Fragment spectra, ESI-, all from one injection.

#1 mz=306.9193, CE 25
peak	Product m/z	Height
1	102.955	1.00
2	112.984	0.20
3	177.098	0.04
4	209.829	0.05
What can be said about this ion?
Reads as inorganic or metal-containing ion. (p = 0.65). RT = 15.9 min

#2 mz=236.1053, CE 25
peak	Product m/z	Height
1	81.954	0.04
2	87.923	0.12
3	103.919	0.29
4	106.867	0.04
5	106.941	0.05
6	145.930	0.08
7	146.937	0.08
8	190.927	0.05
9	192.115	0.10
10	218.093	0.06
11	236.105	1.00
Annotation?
Reads as inorganic or metal-containing ion. (p = 0.80) The spectrum may be mixed. RT = 15.9 min

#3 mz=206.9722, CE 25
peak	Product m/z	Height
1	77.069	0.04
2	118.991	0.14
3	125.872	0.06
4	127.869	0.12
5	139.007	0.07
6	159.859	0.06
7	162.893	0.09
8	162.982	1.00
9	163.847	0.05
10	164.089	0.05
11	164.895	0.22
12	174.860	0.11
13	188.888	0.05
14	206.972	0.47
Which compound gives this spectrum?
Reads as inorganic or metal-containing ion. (p = 0.80). RT = 15.9 min

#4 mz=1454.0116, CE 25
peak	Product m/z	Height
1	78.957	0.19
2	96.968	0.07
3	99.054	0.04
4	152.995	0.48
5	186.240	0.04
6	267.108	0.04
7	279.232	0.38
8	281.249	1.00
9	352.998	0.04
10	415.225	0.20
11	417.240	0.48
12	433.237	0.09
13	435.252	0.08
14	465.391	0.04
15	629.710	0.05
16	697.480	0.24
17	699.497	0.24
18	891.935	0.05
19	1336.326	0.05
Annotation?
Ion C81H147O17P2-, likely [M-H]- of C81H148O17P2; structure open. Likely class: Glycerophospholipids. This scan alone may not settle the call. (p = 0.72). RT = 16.0 min.
Annotated peaks: 152.995: C3H6O5P- | 279.232: C18H31O2- | 281.249: C18H33O2- | 415.225: C21H36O6P- | 417.240: C21H38O6P- | 433.237: C21H38O7P- | 435.252: C21H40O7P-

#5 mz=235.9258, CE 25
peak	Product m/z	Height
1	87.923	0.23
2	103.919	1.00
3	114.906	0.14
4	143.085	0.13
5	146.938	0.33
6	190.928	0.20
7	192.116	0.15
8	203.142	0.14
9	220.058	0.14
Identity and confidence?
Reads as inorganic or metal-containing ion. (p = 0.80). RT = 16.0 min

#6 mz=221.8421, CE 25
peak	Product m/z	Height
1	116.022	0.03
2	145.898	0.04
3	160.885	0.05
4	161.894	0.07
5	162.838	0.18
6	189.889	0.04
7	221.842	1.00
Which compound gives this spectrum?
Reads as inorganic or metal-containing ion. (p = 0.80). RT = 16.0 min

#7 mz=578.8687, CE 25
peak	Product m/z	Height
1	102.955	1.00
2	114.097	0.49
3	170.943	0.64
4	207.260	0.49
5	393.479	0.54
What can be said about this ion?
Probably not a sample metabolite as such: salt cluster ion, C8H8O16ClNa8-. This scan alone may not settle the call. (p = 0.72). RT = 16.0 min

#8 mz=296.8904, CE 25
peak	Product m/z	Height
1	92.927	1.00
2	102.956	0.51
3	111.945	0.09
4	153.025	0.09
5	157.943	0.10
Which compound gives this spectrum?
Reads as inorganic or metal-containing ion. (p = 0.65) The spectrum may be mixed. RT = 16.0 min

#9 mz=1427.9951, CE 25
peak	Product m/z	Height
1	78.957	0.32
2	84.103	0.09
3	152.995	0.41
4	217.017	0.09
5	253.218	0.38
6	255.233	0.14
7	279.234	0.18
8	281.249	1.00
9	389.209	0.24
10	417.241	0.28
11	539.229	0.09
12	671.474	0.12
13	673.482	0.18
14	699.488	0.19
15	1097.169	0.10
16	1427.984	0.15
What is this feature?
Tentatively the lipid CL 70:4 (C79H146O17P2, [M-H]-). This scan alone may not settle the call. (p = 0.68). RT = 16.0 min.
Annotated peaks: 152.995: C3H6O5P- | 253.218: C16H29O2- | 255.233: C16H31O2- | 279.234: C18H31O2- | 281.249: C18H33O2- | 389.209: C19H34O6P- | 417.241: C21H38O6P- | 1427.984: C79H145O17P2- (precursor)

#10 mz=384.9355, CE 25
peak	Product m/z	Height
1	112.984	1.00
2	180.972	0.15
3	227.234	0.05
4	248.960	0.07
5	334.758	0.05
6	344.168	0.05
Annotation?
Probably not a sample metabolite as such: salt cluster ion, C6O6F9Na2-. (p = 0.96). RT = 16.0 min

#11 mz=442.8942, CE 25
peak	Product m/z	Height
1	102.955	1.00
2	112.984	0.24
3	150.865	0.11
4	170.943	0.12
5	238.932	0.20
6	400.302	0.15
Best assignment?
Reads as inorganic or metal-containing ion. (p = 0.80). RT = 16.0 min

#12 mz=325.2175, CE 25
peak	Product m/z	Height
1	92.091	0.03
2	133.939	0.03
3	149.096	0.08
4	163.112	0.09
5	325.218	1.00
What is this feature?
Ion C22H29O2-, likely [M-H]- of C22H30O2; structure open. (p = 0.75). RT = 16.0 min.
Annotated peaks: 149.096: C10H13O- | 163.112: C11H15O- | 325.218: C22H29O2- (precursor)

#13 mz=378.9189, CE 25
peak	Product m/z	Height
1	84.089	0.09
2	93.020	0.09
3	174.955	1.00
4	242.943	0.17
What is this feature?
Reads as inorganic or metal-containing ion. (p = 0.65). RT = 16.0 min

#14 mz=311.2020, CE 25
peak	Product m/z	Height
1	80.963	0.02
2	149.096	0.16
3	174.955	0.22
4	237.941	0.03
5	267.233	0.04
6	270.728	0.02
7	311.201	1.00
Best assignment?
Tentative composition C21H27O2-. This scan alone may not settle the call. RT = 16.0 min

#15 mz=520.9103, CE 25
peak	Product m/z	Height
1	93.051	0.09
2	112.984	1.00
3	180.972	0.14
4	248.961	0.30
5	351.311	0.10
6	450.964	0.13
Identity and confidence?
Reads as inorganic or metal-containing ion. (p = 0.80). RT = 16.0 min

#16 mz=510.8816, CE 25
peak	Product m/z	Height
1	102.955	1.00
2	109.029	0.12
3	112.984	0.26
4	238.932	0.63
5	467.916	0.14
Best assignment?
Reads as inorganic or metal-containing ion. (p = 0.80). RT = 16.0 min

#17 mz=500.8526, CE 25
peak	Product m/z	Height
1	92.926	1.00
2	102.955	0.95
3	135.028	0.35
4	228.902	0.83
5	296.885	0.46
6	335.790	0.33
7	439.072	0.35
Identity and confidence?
Reads as inorganic or metal-containing ion. (p = 0.80). RT = 16.0 min

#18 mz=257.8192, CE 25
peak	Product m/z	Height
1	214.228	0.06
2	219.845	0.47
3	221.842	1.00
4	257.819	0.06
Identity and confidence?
Reads as inorganic or metal-containing ion. This scan alone may not settle the call. (p = 0.78). RT = 16.0 min

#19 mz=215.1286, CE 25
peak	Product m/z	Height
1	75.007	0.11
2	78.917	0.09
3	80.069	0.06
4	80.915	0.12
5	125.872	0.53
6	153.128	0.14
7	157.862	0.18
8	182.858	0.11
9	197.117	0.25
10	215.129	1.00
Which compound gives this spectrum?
Ion C11H19O4-, likely [M-H]- of C11H20O4; structure open. RT = 16.0 min

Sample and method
Organism or sample type: Homo sapiens
Instrument: Thermo Q Exactive Orbitrap
Extract: methanol-chloroform lipid extraction
Method: negative ion mode
Strain: RCC4
Medium: DMEM with 10% fetal bovine serum
Genotype: STBD1 knockdown (shSTBD1)
Material: renal cancer cells
Data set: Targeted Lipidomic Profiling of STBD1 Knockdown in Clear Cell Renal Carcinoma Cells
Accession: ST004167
